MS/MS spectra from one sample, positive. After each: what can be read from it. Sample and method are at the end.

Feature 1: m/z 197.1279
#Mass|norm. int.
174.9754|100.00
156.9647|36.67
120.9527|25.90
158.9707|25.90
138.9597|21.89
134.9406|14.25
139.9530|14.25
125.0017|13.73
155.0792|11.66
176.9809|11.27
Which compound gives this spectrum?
Tentative composition C10H17N2O2+. Much of the strong signal is not assigned to this ion. Eluted at 109 s.

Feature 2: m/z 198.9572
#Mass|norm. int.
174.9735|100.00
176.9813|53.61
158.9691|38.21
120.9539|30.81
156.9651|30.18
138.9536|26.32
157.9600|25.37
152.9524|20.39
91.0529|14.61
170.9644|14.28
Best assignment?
Neutral losses: CH2O2 to 152.9524. Eluted at 260 s.

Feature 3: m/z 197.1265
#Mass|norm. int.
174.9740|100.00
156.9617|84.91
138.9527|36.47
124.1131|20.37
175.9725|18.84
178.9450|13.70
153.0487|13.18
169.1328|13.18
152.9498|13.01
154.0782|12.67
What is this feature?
Neutral losses: CO to 169.1328. Eluted at 300 s.

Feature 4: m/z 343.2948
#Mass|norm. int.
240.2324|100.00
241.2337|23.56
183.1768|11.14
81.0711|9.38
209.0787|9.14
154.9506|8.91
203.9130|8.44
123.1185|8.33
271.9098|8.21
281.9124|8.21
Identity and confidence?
Tentative composition C19H39N2O3+. Likely class: Carboxylic acids and derivatives. Eluted at 315 s.
Peak formulas, by exact mass: 240.2324 C15H30NO+ | 81.0711 C6H9+

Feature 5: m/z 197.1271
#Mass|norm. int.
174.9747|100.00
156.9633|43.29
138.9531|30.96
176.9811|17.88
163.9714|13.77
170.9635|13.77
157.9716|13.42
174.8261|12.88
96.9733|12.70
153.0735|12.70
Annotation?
No confident match or formula. Eluted at 343 s.

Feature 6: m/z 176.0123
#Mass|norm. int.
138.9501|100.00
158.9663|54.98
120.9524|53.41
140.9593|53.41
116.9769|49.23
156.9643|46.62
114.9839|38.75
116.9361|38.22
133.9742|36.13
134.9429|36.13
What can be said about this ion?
No confident match or formula. Eluted at 105 s.

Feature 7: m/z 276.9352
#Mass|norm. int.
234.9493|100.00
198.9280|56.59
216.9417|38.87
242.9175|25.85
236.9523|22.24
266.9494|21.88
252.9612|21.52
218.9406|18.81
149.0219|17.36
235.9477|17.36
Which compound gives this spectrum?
No annotation. Eluted at 159 s.

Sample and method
MS platform: maXis
Method: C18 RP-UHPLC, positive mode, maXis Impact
Run type: blank
Study: Breast Milk metabolomics - Solvent Screen
